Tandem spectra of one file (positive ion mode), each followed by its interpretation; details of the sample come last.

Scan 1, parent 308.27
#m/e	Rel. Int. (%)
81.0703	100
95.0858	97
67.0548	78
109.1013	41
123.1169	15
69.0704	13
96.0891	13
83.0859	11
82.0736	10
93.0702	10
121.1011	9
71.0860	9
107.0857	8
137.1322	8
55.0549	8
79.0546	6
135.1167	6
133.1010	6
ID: Low-mass fragments fit 137.1322 C10H17+, 133.1010 C10H13+, 109.1013 C8H13+, 107.0857 C8H11+, 95.0858 C7H11+, 93.0702 C7H9+, 83.0859 C6H11+, 81.0703 C6H9+, 79.0546 C6H7+, 71.0860 C5H11+, 69.0704 C5H9+, 67.0548 C5H7+, 55.0549 C4H7+. RT = 6.7 min

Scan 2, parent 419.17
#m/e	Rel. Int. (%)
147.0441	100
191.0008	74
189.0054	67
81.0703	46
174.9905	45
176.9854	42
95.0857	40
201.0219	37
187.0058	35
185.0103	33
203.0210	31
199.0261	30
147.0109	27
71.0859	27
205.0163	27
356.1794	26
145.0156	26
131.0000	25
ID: Likely calcium adduct ion: CaC16H31N2O8+. RT = 6.8 min

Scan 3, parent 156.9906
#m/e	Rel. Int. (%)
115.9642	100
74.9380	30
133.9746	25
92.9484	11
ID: Likely inorganic or metal-containing ion. RT = 6.8 min

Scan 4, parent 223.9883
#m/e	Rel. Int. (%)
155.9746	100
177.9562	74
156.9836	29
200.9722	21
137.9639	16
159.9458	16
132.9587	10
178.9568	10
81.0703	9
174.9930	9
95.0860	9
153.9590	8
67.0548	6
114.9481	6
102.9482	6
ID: Likely inorganic or metal-containing ion. RT = 6.8 min

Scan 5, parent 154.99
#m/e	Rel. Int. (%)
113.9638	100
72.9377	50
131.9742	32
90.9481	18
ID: Likely inorganic or metal-containing ion. RT = 6.8 min

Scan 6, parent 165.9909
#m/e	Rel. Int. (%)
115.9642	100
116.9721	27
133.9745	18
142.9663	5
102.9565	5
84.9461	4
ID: Likely inorganic or metal-containing ion. RT = 6.8 min

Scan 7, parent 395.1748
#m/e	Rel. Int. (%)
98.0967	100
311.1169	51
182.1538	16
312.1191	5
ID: Low-mass fragments fit 98.0967 C6H12N+. RT = 6.8 min

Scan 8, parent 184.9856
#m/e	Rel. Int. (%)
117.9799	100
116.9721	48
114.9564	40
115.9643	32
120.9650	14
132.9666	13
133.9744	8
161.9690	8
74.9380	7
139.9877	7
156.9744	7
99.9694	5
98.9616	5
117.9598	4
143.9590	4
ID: Likely inorganic or metal-containing ion. RT = 6.8 min

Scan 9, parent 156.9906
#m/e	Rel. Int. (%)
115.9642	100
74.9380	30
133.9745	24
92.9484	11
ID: Likely inorganic or metal-containing ion. RT = 6.8 min

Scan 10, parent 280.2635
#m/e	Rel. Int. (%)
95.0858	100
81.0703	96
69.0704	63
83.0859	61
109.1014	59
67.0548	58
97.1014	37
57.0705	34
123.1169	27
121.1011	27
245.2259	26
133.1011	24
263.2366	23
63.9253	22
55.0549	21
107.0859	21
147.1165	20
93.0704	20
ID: Low-mass fragments fit 109.1014 C8H13+, 107.0859 C8H11+, 97.1014 C7H13+, 95.0858 C7H11+, 93.0704 C7H9+, 83.0859 C6H11+, 81.0703 C6H9+, 69.0704 C5H9+, 67.0548 C5H7+, 57.0705 C4H9+. RT = 6.8 min

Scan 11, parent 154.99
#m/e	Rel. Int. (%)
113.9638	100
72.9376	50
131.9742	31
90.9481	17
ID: Likely inorganic or metal-containing ion. RT = 6.8 min

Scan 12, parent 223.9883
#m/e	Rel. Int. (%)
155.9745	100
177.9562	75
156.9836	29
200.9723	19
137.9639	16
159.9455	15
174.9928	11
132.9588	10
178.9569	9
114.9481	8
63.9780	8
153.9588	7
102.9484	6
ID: Likely inorganic or metal-containing ion. RT = 6.8 min

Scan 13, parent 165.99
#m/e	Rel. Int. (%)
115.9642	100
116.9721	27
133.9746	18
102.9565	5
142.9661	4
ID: Likely inorganic or metal-containing ion. RT = 6.8 min

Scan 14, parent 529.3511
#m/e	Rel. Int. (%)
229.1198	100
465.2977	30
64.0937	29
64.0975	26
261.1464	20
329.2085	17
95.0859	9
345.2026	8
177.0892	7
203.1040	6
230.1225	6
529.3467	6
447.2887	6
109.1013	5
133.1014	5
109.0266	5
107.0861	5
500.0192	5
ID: Low-mass fragments fit 133.1014 C10H13+, 109.1013 C8H13+, 95.0859 C7H11+. RT = 6.8 min

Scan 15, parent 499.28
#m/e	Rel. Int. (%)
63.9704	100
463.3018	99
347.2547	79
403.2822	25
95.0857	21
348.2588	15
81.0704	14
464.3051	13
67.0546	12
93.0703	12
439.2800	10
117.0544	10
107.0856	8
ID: Low-mass fragments fit 117.0544 C5H9O3+, 107.0856 C8H11+, 95.0857 C7H11+, 93.0703 C7H9+, 81.0704 C6H9+, 67.0546 C5H7+. RT = 6.9 min

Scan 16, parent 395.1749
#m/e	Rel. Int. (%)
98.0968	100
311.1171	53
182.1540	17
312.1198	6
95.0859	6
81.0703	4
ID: Low-mass fragments fit 98.0968 C6H12N+, 95.0859 C7H11+. RT = 6.9 min

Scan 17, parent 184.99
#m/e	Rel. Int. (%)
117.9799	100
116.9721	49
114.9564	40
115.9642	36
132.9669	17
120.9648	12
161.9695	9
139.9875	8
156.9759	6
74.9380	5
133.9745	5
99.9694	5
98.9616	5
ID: Likely inorganic or metal-containing ion. RT = 6.9 min

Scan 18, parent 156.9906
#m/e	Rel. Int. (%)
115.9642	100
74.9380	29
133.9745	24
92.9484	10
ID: Likely inorganic or metal-containing ion. RT = 6.9 min

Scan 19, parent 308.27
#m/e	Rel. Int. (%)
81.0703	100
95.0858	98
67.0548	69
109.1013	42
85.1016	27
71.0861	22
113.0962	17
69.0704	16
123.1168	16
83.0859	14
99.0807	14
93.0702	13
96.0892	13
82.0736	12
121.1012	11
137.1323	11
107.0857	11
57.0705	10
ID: Low-mass fragments fit 137.1323 C10H17+, 113.0962 C7H13O+, 109.1013 C8H13+, 107.0857 C8H11+, 99.0807 C6H11O+, 95.0858 C7H11+, 93.0702 C7H9+, 85.1016 C6H13+, 83.0859 C6H11+, 81.0703 C6H9+, 71.0861 C5H11+, 69.0704 C5H9+, 67.0548 C5H7+, 57.0705 C4H9+. RT = 6.9 min

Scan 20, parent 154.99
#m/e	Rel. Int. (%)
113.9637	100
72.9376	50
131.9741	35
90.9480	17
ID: Likely inorganic or metal-containing ion. RT = 6.9 min

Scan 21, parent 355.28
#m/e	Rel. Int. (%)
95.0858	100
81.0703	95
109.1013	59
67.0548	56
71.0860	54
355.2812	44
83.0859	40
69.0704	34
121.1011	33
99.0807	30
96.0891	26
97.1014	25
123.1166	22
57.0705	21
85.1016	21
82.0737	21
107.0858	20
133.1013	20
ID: Low-mass fragments fit 133.1013 C10H13+, 109.1013 C8H13+, 107.0858 C8H11+, 99.0807 C6H11O+, 97.1014 C7H13+, 95.0858 C7H11+, 85.1016 C6H13+, 83.0859 C6H11+, 81.0703 C6H9+, 71.0860 C5H11+, 69.0704 C5H9+, 67.0548 C5H7+, 57.0705 C4H9+. RT = 6.9 min

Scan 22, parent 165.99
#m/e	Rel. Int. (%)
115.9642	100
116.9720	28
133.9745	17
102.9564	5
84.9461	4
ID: Likely inorganic or metal-containing ion. RT = 6.9 min

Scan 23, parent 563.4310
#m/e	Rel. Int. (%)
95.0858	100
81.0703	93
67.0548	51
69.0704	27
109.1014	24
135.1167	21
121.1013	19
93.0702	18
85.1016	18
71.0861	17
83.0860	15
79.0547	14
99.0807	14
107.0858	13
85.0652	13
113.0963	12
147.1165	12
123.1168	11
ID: Low-mass fragments fit 147.1165 C11H15+, 113.0963 C7H13O+, 109.1014 C8H13+, 107.0858 C8H11+, 99.0807 C6H11O+, 95.0858 C7H11+, 93.0702 C7H9+, 85.1016 C6H13+, 85.0652 C5H9O+, 83.0860 C6H11+, 81.0703 C6H9+, 79.0547 C6H7+, 71.0861 C5H11+, 69.0704 C5H9+, 67.0548 C5H7+. RT = 7.0 min

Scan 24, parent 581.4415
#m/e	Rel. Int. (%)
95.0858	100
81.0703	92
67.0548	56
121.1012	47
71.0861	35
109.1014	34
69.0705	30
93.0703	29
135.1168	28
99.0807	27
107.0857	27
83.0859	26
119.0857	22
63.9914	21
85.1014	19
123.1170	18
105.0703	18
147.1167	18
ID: Low-mass fragments fit 147.1167 C11H15+, 119.0857 C9H11+, 109.1014 C8H13+, 107.0857 C8H11+, 105.0703 C8H9+, 99.0807 C6H11O+, 95.0858 C7H11+, 93.0703 C7H9+, 85.1014 C6H13+, 83.0859 C6H11+, 81.0703 C6H9+, 71.0861 C5H11+, 69.0705 C5H9+, 67.0548 C5H7+. RT = 7.0 min

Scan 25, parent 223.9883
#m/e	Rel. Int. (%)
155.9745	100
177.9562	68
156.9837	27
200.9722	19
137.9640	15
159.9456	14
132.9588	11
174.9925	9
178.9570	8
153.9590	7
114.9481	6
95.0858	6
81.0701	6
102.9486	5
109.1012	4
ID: Likely inorganic or metal-containing ion. RT = 7.0 min

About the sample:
Sample origin: Euphorbiaceae
Mass spectrometer: Q-Exactive Plus
Preparation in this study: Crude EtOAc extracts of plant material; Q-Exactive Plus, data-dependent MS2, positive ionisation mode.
Setting: New Caledonia
Extract: ethyl acetate
Method: Q-Exactive Plus, ddMS2, positive mode
Material: plant crude extract
Data set: New Caledonian Euphorbiaceae part1
Keywords: euphorbiaceae, new-caledonia
Accession: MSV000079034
